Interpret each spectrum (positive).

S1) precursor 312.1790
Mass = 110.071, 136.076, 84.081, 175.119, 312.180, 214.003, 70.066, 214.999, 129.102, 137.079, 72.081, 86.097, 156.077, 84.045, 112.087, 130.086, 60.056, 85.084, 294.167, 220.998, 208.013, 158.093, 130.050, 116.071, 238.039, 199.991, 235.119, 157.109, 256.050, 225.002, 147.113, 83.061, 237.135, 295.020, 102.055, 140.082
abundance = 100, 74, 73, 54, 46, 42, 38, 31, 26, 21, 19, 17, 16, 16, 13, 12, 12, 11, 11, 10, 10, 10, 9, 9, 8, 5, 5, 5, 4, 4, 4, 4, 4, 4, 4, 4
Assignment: C12H22N7O3+; most likely C12H21N7O3 as [M+H]+. No structure assigned. Likely class: Carboxylic acids and derivatives. A better scan would help confirm this. It comes off at 0.3 min.
Assigned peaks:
312.180: C12H22N7O3+ precursor
294.167: C12H20N7O2+
237.135: C11H17N4O2+
235.119: C11H15N4O2+
175.119: C6H15N4O2+
158.093: C6H12N3O2+
157.109: C6H13N4O+
156.077: C6H10N3O2+
147.113: C6H15N2O2+
136.076: C8H10NO+
130.086: C6H12NO2+
130.050: C5H8NO3+
129.102: C6H13N2O+
116.071: C5H10NO2+
112.087: C5H10N3+
110.071: C5H8N3+
86.097: C5H12N+
84.081: C5H10N+
84.045: C4H6NO+
83.061: C4H7N2+
72.081: C4H10N+
70.066: C4H8N+

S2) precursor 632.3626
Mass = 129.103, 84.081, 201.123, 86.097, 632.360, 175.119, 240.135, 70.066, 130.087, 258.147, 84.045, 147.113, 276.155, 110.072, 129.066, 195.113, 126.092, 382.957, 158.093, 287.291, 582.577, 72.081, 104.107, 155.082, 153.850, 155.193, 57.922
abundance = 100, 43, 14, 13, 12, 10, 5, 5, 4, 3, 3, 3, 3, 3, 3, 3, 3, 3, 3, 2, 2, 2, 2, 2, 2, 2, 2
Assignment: By mass alone: 129.103 C6H13N2O+, 86.097 C5H12N+, 84.081 C5H10N+. Commonly read as 84.081 (lysine or pipecolate immonium), though other structures fit. It comes off at 0.3 min.

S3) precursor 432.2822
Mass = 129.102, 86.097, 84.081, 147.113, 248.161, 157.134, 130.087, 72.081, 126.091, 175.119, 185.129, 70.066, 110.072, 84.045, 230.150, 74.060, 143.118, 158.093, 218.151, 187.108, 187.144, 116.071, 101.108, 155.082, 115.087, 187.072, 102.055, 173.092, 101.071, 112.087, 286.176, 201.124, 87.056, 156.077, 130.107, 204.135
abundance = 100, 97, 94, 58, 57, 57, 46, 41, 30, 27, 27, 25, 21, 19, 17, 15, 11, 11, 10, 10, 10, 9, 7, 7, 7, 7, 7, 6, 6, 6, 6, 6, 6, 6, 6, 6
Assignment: By mass alone: 173.092 C7H13N2O3+, 157.134 C8H17N2O+, 156.077 C6H10N3O2+, 155.082 C7H11N2O2+, 147.113 C6H15N2O2+, 143.118 C7H15N2O+, 130.087 C6H12NO2+, 129.102 C6H13N2O+, 126.091 C7H12NO+, 116.071 C5H10NO2+, 115.087 C5H11N2O+, 102.055 C4H8NO2+, 101.108 C5H13N2+, 101.071 C4H9N2O+, 87.056 C3H7N2O+, 86.097 C5H12N+, 84.081 C5H10N+, 84.045 C4H6NO+, 74.060 C3H8NO+, 72.081 C4H10N+, 70.066 C4H8N+. Commonly read as 86.097 (leucine or isoleucine immonium), 84.081 (lysine or pipecolate immonium), 84.045 (glutamate or glutamine fragment), though other structures fit. Ranked ion formulas (unconfirmed): C19H38N5O6+ 0.13. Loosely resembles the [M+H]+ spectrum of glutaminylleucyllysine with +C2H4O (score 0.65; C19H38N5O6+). It comes off at 0.3 min.

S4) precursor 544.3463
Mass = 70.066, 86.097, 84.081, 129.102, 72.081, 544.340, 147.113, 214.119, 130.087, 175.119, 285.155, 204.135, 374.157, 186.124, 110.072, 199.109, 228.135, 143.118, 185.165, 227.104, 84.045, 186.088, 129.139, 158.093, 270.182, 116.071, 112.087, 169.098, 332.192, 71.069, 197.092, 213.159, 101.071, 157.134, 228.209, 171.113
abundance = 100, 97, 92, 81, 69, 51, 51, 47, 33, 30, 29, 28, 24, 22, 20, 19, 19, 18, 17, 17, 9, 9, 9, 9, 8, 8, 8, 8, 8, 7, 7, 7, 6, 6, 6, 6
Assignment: By mass alone: 157.134 C8H17N2O+, 147.113 C6H15N2O2+, 143.118 C7H15N2O+, 130.087 C6H12NO2+, 129.139 C7H17N2+, 116.071 C5H10NO2+, 112.087 C5H10N3+, 101.071 C4H9N2O+, 86.097 C5H12N+, 84.081 C5H10N+, 84.045 C4H6NO+, 72.081 C4H10N+, 70.066 C4H8N+. Commonly read as 86.097 (leucine or isoleucine immonium), 84.081 (lysine or pipecolate immonium), 70.066 (proline immonium), though other structures fit. It comes off at 0.5 min.

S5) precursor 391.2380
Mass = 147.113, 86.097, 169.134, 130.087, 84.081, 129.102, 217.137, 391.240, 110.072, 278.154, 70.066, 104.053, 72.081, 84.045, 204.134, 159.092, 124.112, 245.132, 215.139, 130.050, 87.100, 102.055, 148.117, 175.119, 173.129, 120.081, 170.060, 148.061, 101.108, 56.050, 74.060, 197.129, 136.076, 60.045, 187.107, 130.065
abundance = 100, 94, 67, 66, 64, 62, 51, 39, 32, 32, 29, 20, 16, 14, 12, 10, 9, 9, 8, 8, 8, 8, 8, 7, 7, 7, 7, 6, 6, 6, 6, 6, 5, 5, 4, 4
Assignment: C17H35N4O4S+; most likely C17H34N4O4S as [M+H]+. No structure assigned. Likely class: Polypeptides. It comes off at 0.5 min.
Assigned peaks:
391.240: C17H35N4O4S+ precursor
278.154: C11H24N3O3S+
245.132: C11H21N2O2S+
217.137: C10H21N2OS+
215.139: C10H19N2O3+
204.134: C8H18N3O3+
197.129: C10H17N2O2+
187.107: C8H15N2O3+
175.119: C6H15N4O2+
173.129: C8H17N2O2+
169.134: C9H17N2O+
159.092: C10H11N2+
148.061: C5H10NO4+
147.113: C6H15N2O2+
136.076: C8H10NO+
130.087: C6H12NO2+
130.065: C9H8N+
130.050: C5H8NO3+
129.102: C6H13N2O+
124.112: C8H14N+
120.081: C8H10N+
110.072: C5H8N3+
104.053: C4H10NS+
102.055: C4H8NO2+
101.108: C5H13N2+
86.097: C5H12N+
84.081: C5H10N+
84.045: C4H6NO+
74.060: C3H8NO+
72.081: C4H10N+
70.066: C4H8N+
60.045: C2H6NO+
56.050: C3H6N+
Candidates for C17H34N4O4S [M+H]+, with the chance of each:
15% Leu-Met-Lys, CSCCC(NC(=O)C(N)CC(C)C)C(=O)NC(CCCCN)C(=O)O
6% isoleucylmethionyllysine, CCC(C)C(N)C(=O)NC(CCSC)C(=O)NC(CCCCN)C(=O)O
79% none of these

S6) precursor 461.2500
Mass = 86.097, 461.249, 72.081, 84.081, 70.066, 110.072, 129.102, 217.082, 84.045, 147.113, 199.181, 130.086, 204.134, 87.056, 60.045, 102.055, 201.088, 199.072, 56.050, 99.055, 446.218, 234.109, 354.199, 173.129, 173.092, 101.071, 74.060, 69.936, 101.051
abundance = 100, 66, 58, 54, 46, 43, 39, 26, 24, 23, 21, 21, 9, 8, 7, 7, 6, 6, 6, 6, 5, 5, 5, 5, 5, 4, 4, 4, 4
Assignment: By mass alone: 147.113 C6H15N2O2+, 130.086 C6H12NO2+, 129.102 C6H13N2O+, 110.072 C5H8N3+, 102.055 C4H8NO2+, 99.055 C4H7N2O+, 87.056 C3H7N2O+, 86.097 C5H12N+, 84.081 C5H10N+, 84.045 C4H6NO+, 72.081 C4H10N+, 70.066 C4H8N+, 60.045 C2H6NO+, 56.050 C3H6N+. Commonly read as 110.072 (histidine immonium), 86.097 (leucine or isoleucine immonium), 84.081 (lysine or pipecolate immonium), though other structures fit. It comes off at 0.8 min.

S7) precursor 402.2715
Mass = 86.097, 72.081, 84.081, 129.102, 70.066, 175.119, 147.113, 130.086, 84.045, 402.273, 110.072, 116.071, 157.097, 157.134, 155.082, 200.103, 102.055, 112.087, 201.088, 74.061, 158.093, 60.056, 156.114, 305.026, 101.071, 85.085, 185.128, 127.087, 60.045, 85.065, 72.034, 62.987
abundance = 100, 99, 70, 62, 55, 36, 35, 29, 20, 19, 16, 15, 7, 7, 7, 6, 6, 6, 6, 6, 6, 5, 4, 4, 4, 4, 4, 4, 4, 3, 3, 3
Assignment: Ion formula probably C18H36N5O5+. It comes off at 0.9 min.
Assigned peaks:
402.273: C18H36N5O5+ precursor
201.088: C8H13N2O4+
200.103: C8H14N3O3+
175.119: C6H15N4O2+
158.093: C6H12N3O2+
157.134: C8H17N2O+
157.097: C7H13N2O2+
156.114: C7H14N3O+
155.082: C7H11N2O2+
147.113: C6H15N2O2+
130.086: C6H12NO2+
129.102: C6H13N2O+
116.071: C5H10NO2+
112.087: C5H10N3+
110.072: C5H8N3+
102.055: C4H8NO2+
86.097: C5H12N+
84.081: C5H10N+
84.045: C4H6NO+
74.061: C3H8NO+
72.081: C4H10N+
70.066: C4H8N+

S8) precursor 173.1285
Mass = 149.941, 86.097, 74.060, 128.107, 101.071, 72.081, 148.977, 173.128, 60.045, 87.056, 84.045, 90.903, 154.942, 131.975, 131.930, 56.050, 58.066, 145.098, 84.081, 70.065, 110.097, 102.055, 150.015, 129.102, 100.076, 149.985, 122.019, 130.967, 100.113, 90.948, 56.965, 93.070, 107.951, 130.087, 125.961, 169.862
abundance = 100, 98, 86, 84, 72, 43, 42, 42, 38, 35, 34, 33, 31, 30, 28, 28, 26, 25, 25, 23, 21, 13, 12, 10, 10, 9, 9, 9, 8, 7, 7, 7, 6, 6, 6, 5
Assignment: Ion formula probably C8H17N2O2+. Likely class: Carboxylic acids and derivatives. It comes off at 0.9 min.
Assigned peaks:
173.128: C8H17N2O2+ precursor
145.098: C6H13N2O2+
130.087: C6H12NO2+
129.102: C6H13N2O+
128.107: C7H14NO+
110.097: C7H12N+
102.055: C4H8NO2+
101.071: C4H9N2O+
100.113: C6H14N+
100.076: C5H10NO+
93.070: C7H9+
87.056: C3H7N2O+
86.097: C5H12N+
84.081: C5H10N+
84.045: C4H6NO+
74.060: C3H8NO+
72.081: C4H10N+
70.065: C4H8N+
60.045: C2H6NO+
58.066: C3H8N+
56.050: C3H6N+

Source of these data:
Source: Mus musculus
MS platform: Q Exactive
Study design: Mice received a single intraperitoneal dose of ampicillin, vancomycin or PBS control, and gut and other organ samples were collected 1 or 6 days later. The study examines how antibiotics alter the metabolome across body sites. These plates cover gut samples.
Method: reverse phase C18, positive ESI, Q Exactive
Extract: methanol-water (1:1)
Dataset: ABX 3D Mouse Plates 1-16
Keywords: 3DMouse
